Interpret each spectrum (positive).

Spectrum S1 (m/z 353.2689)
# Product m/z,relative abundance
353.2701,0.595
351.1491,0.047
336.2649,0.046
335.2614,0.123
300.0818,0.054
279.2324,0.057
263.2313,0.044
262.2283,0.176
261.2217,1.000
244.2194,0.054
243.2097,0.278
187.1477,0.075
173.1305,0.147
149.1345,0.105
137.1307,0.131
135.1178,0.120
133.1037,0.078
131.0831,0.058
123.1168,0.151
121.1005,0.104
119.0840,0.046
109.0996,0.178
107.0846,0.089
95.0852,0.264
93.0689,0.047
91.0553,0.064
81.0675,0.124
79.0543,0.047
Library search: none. No formula scored well. Fragments with one fitting formula: 123.1168 C9H15+, 121.1005 C9H13+, 107.0846 C8H11+, 95.0852 C7H11+. RT 6.2 min.

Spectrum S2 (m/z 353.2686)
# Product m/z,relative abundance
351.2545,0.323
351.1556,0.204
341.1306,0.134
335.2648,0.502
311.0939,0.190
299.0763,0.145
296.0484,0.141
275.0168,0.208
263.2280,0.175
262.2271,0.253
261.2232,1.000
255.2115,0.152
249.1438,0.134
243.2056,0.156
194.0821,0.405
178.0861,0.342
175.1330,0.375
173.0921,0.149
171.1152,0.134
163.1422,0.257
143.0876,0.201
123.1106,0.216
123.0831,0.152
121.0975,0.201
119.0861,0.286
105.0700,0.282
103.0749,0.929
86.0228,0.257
Ion formula probably C21H37O4+. Some main peaks are unassigned, so the spectrum may be mixed. RT 6.2 min.

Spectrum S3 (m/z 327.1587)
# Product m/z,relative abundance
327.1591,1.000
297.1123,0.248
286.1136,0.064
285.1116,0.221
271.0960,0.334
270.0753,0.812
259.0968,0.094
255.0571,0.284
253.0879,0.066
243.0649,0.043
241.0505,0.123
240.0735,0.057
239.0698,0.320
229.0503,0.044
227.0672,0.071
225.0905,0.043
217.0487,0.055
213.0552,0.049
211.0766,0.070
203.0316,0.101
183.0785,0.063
Ion formula C20H23O4+; adduct and structure open. This scan alone may not settle the call. RT 6.2 min.

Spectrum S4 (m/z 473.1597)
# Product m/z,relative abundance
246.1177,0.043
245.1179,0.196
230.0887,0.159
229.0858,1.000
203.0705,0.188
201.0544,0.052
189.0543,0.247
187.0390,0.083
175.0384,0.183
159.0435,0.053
Ion formula probably C28H25O7+. This scan alone may not settle the call. RT 6.3 min.
Annotated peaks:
159.0435 = C10H7O2+
175.0384 = C10H7O3+
187.0390 = C11H7O3+
189.0543 = C11H9O3+
201.0544 = C12H9O3+
229.0858 = C14H13O3+

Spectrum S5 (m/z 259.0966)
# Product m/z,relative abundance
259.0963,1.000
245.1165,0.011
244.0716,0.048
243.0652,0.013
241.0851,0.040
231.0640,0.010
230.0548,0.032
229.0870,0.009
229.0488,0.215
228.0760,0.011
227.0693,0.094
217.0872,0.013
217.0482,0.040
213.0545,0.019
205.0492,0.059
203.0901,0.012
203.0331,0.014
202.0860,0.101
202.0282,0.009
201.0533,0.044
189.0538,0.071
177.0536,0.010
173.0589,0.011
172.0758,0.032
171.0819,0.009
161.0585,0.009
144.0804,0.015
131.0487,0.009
C15H15O4+; most likely C15H14O4 as [M+H]+. No structure assigned. RT 6.3 min.
Annotated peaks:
131.0487 = C9H7O+ loss of C6H8O3
161.0585 = C10H9O2+ loss of C5H6O2
173.0589 = C11H9O2+ loss of C4H6O2
177.0536 = C10H9O3+ loss of C5H6O
189.0538 = C11H9O3+ loss of C4H6O
201.0533 = C12H9O3+ loss of C3H6O
203.0331 = C11H7O4+ loss of C4H8
205.0492 = C11H9O4+ loss of C4H6
213.0545 = C13H9O3+ loss of C2H6O
217.0482 = C12H9O4+ loss of C3H6
227.0693 = C14H11O3+ loss of CH4O
229.0488 = C13H9O4+ loss of C2H6
231.0640 = C13H11O4+ loss of C2H4
241.0851 = C15H13O3+ loss of H2O
243.0652 = C14H11O4+ loss of CH4
244.0716 = C14H12O4+•
259.0963 = precursor
Ranked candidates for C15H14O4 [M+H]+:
Xanthoxyletin, COc1c2c(cc3oc(=O)ccc13)OC(C)(C)C=C2, p=0.24
5-Methoxyseselin, COc1cc2c(c3oc(=O)ccc13)C=CC(C)(C)O2, p=0.07
something else, p=0.69

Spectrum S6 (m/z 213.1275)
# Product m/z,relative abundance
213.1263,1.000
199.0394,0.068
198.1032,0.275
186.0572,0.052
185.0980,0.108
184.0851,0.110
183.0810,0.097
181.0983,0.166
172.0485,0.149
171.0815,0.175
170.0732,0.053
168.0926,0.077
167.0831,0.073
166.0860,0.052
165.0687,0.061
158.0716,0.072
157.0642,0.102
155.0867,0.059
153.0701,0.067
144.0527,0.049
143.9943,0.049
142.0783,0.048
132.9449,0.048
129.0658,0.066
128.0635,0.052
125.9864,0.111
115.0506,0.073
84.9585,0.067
Ion formula C15H17O+; adduct and structure open. RT 6.0 min.

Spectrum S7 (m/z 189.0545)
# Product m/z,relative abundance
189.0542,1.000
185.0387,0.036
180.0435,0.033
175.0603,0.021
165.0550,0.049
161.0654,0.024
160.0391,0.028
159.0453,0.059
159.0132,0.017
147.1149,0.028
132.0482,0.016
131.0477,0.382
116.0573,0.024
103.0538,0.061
Ion formula C11H9O3+; adduct and structure open. This scan alone may not settle the call. RT 6.3 min.
Annotated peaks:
103.0538 = C8H7+ loss of C3H2O3
131.0477 = C9H7O+ loss of C2H2O2
189.0542 = precursor
Ranked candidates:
benzo[f][1,3]benzodioxol-5-ol, Oc1cccc2cc3c(cc12)OCO3 as [M+H]+, p=0.04
3-(1,3-benzodioxol-5-yl)-2-methylprop-2-enoic acid, CC(=Cc1ccc2c(c1)OCO2)C(=O)O as [M+H-H2O]+, p=0.04
4-(1,3-benzodioxol-5-yl)but-3-yn-2-one, CC(=O)C#Cc1ccc2c(c1)OCO2 as [M+H]+, p=0.04
something else, p=0.88

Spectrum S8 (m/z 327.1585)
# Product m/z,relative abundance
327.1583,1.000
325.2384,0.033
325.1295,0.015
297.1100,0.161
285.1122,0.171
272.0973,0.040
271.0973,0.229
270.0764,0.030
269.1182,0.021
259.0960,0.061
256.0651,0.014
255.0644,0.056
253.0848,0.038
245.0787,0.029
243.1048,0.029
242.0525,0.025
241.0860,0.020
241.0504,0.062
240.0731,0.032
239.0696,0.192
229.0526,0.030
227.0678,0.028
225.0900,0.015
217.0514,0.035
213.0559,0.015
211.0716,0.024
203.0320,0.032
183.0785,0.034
Ion formula C20H23O4+; adduct and structure open. This scan alone may not settle the call. RT 6.4 min.

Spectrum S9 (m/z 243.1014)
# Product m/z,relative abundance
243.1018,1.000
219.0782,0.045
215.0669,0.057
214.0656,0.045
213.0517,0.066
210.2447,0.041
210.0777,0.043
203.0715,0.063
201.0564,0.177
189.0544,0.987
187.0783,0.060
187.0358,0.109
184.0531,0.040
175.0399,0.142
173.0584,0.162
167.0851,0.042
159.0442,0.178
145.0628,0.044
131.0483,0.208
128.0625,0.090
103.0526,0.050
C15H15O3+; most likely C15H14O3 as [M+H]+. No structure assigned. This scan alone may not settle the call. RT 5.9 min.
Annotated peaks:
131.0483 = C9H7O+ loss of C6H8O2
159.0442 = C10H7O2+ loss of C5H8O
167.0851 = C13H11+ loss of C2H4O3
173.0584 = C11H9O2+ loss of C4H6O
189.0544 = C11H9O3+ loss of C4H6
243.1018 = precursor

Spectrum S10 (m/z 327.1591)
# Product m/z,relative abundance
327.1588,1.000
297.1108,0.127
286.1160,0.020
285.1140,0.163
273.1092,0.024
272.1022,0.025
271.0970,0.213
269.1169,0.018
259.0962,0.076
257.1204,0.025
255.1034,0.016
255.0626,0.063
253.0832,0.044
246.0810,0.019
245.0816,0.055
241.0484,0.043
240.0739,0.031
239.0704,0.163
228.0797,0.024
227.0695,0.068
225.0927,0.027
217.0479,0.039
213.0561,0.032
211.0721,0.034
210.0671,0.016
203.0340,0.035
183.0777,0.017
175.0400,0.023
Ion formula C20H23O4+; adduct and structure open. This scan alone may not settle the call. RT 5.9 min.

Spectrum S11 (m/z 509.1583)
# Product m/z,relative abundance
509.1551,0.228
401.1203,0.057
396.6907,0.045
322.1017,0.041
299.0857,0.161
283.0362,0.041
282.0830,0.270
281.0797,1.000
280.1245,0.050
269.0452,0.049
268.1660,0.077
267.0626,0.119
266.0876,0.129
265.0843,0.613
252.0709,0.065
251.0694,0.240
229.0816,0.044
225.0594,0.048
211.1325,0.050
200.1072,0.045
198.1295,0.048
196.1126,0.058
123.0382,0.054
C29H26NaO7+; most likely C29H26O7 as [M+Na]+. No structure assigned. RT 6.1 min.
Annotated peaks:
251.0694 = C16H11O3+
265.0843 = C17H13O3+
267.0626 = C14H12NaO4+
281.0797 = C17H13O4+
509.1551 = precursor

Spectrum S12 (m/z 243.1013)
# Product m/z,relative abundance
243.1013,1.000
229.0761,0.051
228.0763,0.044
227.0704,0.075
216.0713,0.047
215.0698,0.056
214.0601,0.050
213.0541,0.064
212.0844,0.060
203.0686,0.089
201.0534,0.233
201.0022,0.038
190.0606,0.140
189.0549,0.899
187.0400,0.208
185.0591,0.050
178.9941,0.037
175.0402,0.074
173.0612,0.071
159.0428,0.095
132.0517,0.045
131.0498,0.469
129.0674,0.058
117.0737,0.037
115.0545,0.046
Ion formula C15H15O3+; adduct and structure open. This scan alone may not settle the call. RT 5.9 min.
Annotated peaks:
115.0545 = C9H7+ loss of C6H8O3
159.0428 = C10H7O2+ loss of C5H8O
185.0591 = C12H9O2+ loss of C3H6O
189.0549 = C11H9O3+ loss of C4H6
201.0534 = C12H9O3+ loss of C3H6
203.0686 = C12H11O3+ loss of C3H4
213.0541 = C13H9O3+ loss of C2H6
215.0698 = C13H11O3+ loss of C2H4
227.0704 = C14H11O3+ loss of CH4
243.1013 = precursor

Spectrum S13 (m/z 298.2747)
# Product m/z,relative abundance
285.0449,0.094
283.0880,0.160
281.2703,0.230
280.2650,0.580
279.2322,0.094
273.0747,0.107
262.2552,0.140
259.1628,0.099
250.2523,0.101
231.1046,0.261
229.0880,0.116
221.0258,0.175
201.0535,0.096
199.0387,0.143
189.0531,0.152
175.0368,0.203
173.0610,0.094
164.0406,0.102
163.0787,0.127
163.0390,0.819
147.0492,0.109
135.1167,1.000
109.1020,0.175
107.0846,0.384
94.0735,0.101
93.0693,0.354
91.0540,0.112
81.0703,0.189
Ion formula probably C18H36NO2+. RT 6.1 min.

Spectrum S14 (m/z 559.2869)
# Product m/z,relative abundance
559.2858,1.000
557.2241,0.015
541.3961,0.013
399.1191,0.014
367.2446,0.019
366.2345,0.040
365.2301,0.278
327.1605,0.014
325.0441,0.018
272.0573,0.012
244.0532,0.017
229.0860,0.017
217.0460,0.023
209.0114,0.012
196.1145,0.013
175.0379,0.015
Ion formula probably C29H44NaO9+. This scan alone may not settle the call. RT 6.4 min.
Annotated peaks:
175.0379 = C10H7O3+
217.0460 = C10H10NaO4+
229.0860 = C14H13O3+
367.2446 = C19H36NaO5+ loss of C10H8O4
559.2858 = precursor
Ranked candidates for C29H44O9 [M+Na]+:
CCC(C)C(=O)OC1CCC2(CO2)C2(COC(C)=O)C(OC(C)=O)CC(C)C(C)(C3CC4CCOC4O3)C12, p=0.10
Ajubractin C, CCC(C)C(=O)OC1CCC2C(C)(C3CC4CCOC4O3)C(C)CC(OC(C)=O)C2(COC(C)=O)C12CO2, p=0.07
something else, p=0.83

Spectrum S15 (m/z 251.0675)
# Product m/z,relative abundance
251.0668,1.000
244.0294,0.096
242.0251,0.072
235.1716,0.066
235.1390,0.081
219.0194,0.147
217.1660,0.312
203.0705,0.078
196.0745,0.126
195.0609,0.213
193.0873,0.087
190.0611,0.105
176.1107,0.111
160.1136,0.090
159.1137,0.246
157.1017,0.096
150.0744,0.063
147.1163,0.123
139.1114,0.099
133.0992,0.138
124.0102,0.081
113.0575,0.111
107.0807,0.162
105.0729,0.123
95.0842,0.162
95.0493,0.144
Ion formula C14H12NaO3+; adduct and structure open. Another ion of the same compound would help confirm this. RT 5.9 min.

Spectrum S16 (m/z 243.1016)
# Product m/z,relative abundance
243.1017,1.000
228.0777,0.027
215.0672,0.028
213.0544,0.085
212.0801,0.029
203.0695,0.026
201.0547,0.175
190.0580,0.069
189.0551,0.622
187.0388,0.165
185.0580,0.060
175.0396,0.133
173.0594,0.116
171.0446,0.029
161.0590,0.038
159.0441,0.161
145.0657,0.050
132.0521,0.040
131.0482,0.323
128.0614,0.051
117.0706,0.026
Ion formula C15H15O3+; adduct and structure open. Likely class: Coumarins and derivatives. RT 6.0 min.
Annotated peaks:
131.0482 = C9H7O+ loss of C6H8O2
159.0441 = C10H7O2+ loss of C5H8O
161.0590 = C10H9O2+ loss of C5H6O
173.0594 = C11H9O2+ loss of C4H6O
187.0388 = C11H7O3+ loss of C4H8
201.0547 = C12H9O3+ loss of C3H6
203.0695 = C12H11O3+ loss of C3H4
213.0544 = C13H9O3+ loss of C2H6
243.1017 = precursor

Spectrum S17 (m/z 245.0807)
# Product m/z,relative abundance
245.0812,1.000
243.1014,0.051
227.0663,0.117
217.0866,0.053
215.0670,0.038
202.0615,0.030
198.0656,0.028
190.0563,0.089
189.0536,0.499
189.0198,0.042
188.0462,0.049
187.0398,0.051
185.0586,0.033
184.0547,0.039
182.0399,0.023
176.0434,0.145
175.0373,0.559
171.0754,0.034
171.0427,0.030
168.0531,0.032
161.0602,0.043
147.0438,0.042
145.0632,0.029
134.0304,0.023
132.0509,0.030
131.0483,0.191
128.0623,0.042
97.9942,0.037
Ion formula C14H13O4+; adduct and structure open. This scan alone may not settle the call. RT 5.9 min.
Annotated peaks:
131.0483 = C9H7O+ loss of C5H6O3
147.0438 = C9H7O2+ loss of C5H6O2
171.0427 = C11H7O2+ loss of C3H6O2
175.0373 = C10H7O3+ loss of C4H6O
185.0586 = C12H9O2+ loss of C2H4O2
189.0536 = C11H9O3+ loss of C3H4O
245.0812 = precursor

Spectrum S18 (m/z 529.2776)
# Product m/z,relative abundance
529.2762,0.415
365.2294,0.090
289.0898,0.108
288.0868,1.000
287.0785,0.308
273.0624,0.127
Ion formula probably C28H42NaO8+. This scan alone may not settle the call. RT 6.3 min.

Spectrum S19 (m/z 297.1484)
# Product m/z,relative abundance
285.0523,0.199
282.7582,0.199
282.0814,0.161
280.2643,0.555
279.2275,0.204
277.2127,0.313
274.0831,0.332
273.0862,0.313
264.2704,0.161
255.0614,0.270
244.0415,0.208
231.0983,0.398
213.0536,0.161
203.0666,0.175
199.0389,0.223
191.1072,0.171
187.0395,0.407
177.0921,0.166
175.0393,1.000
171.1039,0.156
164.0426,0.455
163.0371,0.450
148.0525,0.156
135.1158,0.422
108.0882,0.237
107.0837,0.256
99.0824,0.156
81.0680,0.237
Ion formula C19H21O3+; adduct and structure open. This scan alone may not settle the call. Some main peaks are unassigned, so the spectrum may be mixed. RT 6.1 min.

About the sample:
Sample origin: Citrus sinensis
Mass spectrometer: maXis 4G
Study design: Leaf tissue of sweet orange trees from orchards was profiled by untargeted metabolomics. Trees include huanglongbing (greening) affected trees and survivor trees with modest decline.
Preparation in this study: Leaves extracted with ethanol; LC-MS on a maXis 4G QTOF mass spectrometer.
Extract: ethanol
Material: leaf
Method: maXis 4G LC-MS
Study: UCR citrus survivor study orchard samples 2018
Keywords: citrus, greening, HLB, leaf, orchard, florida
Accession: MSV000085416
